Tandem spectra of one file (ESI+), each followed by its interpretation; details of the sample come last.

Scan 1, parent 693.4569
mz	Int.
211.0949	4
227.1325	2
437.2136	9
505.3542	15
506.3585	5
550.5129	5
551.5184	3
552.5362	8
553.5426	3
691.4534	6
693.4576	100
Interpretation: Composition C37H66NaO10+; not identified further. A better scan would help confirm this. RT = 570 s

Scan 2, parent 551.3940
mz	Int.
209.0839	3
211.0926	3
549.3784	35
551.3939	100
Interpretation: Best ion formula, uncertain: C30H56NaO7+. RT = 574 s

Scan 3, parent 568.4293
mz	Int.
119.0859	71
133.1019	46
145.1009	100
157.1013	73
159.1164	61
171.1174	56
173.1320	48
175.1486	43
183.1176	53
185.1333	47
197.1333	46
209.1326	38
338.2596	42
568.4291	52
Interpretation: Fragments with one fitting formula: 171.1174 C13H15+, 159.1164 C12H15+, 157.1013 C12H13+, 145.1009 C11H13+, 133.1019 C10H13+, 119.0859 C9H11+. Candidate ion formulas, none certain: C36H59NO2P+ (score 0.10, explains 100%). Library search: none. RT = 577 s

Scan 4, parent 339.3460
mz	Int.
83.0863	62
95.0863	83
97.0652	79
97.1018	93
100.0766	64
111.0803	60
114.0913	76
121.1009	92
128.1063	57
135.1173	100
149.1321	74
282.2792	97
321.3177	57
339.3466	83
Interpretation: Fragments with one fitting formula: 135.1173 C10H15+, 121.1009 C9H13+, 100.0766 C5H10NO+, 97.1018 C7H13+, 95.0863 C7H11+, 83.0863 C6H11+. Formula: undetermined. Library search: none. RT = 580 s

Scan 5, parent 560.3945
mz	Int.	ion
163.1117	3	C11H15O+
190.1225	4	C12H16NO+
236.1295	10	C13H18NO3+
254.1395	6	C13H20NO4+
336.1423	3	C15H23NNaO6+
388.2456	7	C21H35NNaO4+
389.2583	3
448.2638	13
449.2720	5
500.3732	18
501.3742	5
557.4576	4
558.4519	3
560.3945	100	C31H55NNaO6+ precursor
Interpretation: Ion C31H55NNaO6+, likely [M+Na]+ of C31H55NO6; structure open. RT = 580 s

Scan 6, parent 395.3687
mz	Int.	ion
95.0863	22	C7H11+
105.0708	23	C8H9+
107.0865	18	C8H11+
109.1013	21	C8H13+
119.0857	17	C9H11+
131.0858	28	C10H11+
133.1008	44	C10H13+
145.1014	100	C11H13+
147.1169	51	C11H15+
157.1015	25	C12H13+
159.1170	97	C12H15+
173.1327	26	C13H17+
199.1477	21	C15H19+
395.3684	72	C29H47+ precursor
Interpretation: Best ion formula, uncertain: C29H47+. RT = 583 s.
Ranked candidates: Ikshusterol, CCC(CCC(C)C1CCC2C3C(O)C=C4CC(O)CCC4(C)C3CCC12C)C(C)C as [M+H-2H2O]+ 0.19; Stigmast-4-ene-3,6-diol, CCC(CCC(C)C1CCC2C3CC(O)C4=CC(O)CCC4(C)C3CCC12C)C(C)C as [M+H-2H2O]+ 0.04; CCC(CCC(C)C1CCC2C3C=CC4=CC=CCC4(C)C3CCC12C)C(C)C as [M+H]+ 0.04; other 0.73

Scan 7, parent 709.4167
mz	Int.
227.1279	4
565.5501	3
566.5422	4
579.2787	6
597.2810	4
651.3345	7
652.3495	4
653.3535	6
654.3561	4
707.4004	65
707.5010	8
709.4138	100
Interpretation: Candidate ion formulas, none certain: C38H61O12+ (score 0.23, explains 65%). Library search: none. RT = 586 s

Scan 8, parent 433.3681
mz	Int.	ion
95.0871	9
109.1006	6	C8H13+
123.0795	7
135.0802	14	C9H11O+
151.0752	98	C9H11O2+
152.0831	15	C9H12O2+•
164.0833	30	C10H12O2+•
177.0905	14	C11H13O2+
189.0918	20	C12H13O2+
191.1070	100	C12H15O2+
192.1104	15
203.1050	6
205.1217	12	C13H17O2+
295.2982	11	C20H39O+
Interpretation: Best ion formula, uncertain: C28H49O3+. Likely class: Prenol lipids. RT = 586 s.
Ranked candidates for C28H48O3 [M+H]+: 13'-Hydroxy-gamma-tocopherol, Cc1c(O)cc2c(c1C)OC(C)(CCCC(C)CCCC(C)CCCC(C)CO)CC2 0.10; Cc1c(O)cc2c(c1C)OC(C)(CCCC(C)CCCC(C)CCCC(C)C)C(O)C2 (in silico) 0.03; Cc1cc(O)c(C)c2c1OC(C)(CCCC(C)CCCC(C)CCCC(C)CO)CC2 (in silico) 0.03; other 0.84

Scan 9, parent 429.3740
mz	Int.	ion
81.0705	5	C6H9+
95.0861	10	C7H11+
109.1012	5	C8H13+
135.1171	6	C10H15+
145.1014	6	C11H13+
147.1170	6	C11H15+
157.1015	8	C12H13+
159.1172	9	C12H15+
163.1121	5	C11H15O+
175.1123	17	C12H15O+
393.3524	11	C29H45+ loss of 2 H2O
411.3637	26	C29H47O+ loss of H2O
412.3672	9
429.3739	100	C29H49O2+ precursor
Interpretation: [M+H]+ of C29H48O2; a weak lead is CCC(CCC(C)C1CCC2C3C(=O)C=C4CC(O)CCC4(C)C3CCC12C)C(C)C or something close to it. RT = 593 s.
Ranked candidates for C29H48O2 [M+H]+: CCC(CCC(C)C1CCC2C3C(=O)C=C4CC(O)CCC4(C)C3CCC12C)C(C)C 0.24; 6alpha-hydroxystigmast-4-en-3-one, CCC(CCC(C)C1CCC2C3CC(O)C4=CC(=O)CCC4(C)C3CCC12C)C(C)C 0.10; CCC(CCC(C)C1CCC2C3C(C=O)=C4CC(O)CCC4(C)C3CCC12C)C(C)C 0.05; other 0.61

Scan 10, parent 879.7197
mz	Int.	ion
264.2698	5
429.3742	4	C29H49O2+
451.3564	100
452.3595	37
453.3595	6
469.3677	38
470.3699	11
Interpretation: Best ion formula, uncertain: C58H96NaO4+. RT = 594 s

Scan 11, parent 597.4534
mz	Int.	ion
137.1313	8
149.1332	7	C11H17+
168.0388	10
203.1768	6
233.1908	5	C16H25O+
327.2653	6
405.3516	6	C30H45+
411.3592	10
423.3639	100	C30H47O+
424.3690	29
425.3687	7
595.4542	9
597.4619	13
Interpretation: Ion C38H61O5+, likely [M+H]+ of C38H60O5; structure open. RT = 595 s.
Ranked candidates for C38H60O5 [M+H]+: C=C(C)C1CCC2(C=O)CCC3(C)C(CCC4C5(C)CCC(OC(=O)CC(C)(C)CC(=O)OC)C(C)(C)C5CCC43C)C12 0.18; C=C(C)C1CCC2(CC=O)CCC3(C)C(CCC4C5(C)CCC(OC(=O)CC(C)(C)CC(=O)O)C(C)(C)C5CCC43C)C12 0.03; other 0.79

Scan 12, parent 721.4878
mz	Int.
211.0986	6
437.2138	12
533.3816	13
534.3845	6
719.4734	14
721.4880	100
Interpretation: Best ion formula, uncertain: C39H70NaO10+. RT = 597 s

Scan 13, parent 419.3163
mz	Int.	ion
121.1004	7	C9H13+
149.0238	100	C8H5O3+
150.0240	7
151.0731	6
157.1016	5	C12H13+
165.0882	12
173.1316	7	C13H17+
175.1450	6
217.1589	14	C15H21O+
Interpretation: Ion C26H43O4+, likely [M+H]+ of C26H42O4; structure open. Likely class: Benzene and substituted derivatives. RT = 603 s.
Ranked candidates for C26H42O4 [M+H]+: Diisononyl phthalate, CC(C)CCCCCCOC(=O)c1ccccc1C(=O)OCCCCCCC(C)C 0.12; Octyl decyl phthalate, CCCCCCCCCCOC(=O)c1ccccc1C(=O)OCCCCCCCC 0.04; other 0.84

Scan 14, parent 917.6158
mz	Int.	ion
219.1753	12	C15H23O+
415.1764	85	C23H27O7+
416.1799	23
471.2386	86	C27H35O7+
472.2402	24
527.3010	100	C31H43O7+
528.3042	32
563.2311	18	C32H35O9+
581.2411	31	C32H37O10+
582.2407	12
619.2899	14	C36H43O9+
637.3015	18	C36H45O10+
675.3534	16	C40H51O9+
731.4166	15	C44H59O9+
Interpretation: Tentatively CC(C)(C)c1cc(CCC(=O)OCC(CO)(COC(=O)CCc2cc(C(C)(C)C)c(O)c(C(C)(C)C)c2)COC(=O)CCc2cc(C(C)(C)C)c(O)c(C(C)(C)C)c2)cc(C(C)(C)C)c1O (C56H84O10, [M+H]+). A better scan would help confirm this. RT = 607 s.
Ranked candidates for C56H84O10 [M+H]+: CC(C)(C)c1cc(CCC(=O)OCC(CO)(COC(=O)CCc2cc(C(C)(C)C)c(O)c(C(C)(C)C)c2)COC(=O)CCc2cc(C(C)(C)C)c(O)c(C(C)(C)C)c2)cc(C(C)(C)C)c1O 0.60; other 0.40

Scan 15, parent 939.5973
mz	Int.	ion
219.1736	1
415.1777	1	C23H27O7+
416.1780	1
471.2414	1	C27H35O7+
472.2386	1
519.4042	1
527.2968	1	C29H44NaO7+
528.3080	2
581.2263	1
638.3118	1
937.5859	2
939.5967	100	C56H84NaO10+ precursor
Interpretation: Best ion formula, uncertain: C56H84NaO10+. This ion alone may not settle the call. RT = 607 s

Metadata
Organism or sample type: Homo sapiens
MS platform: maXis
Study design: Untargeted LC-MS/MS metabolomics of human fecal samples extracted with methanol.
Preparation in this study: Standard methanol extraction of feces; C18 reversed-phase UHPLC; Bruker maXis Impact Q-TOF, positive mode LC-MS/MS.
Extract: methanol
Method: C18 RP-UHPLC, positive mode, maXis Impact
Material: feces
Study: DDW fecal samples
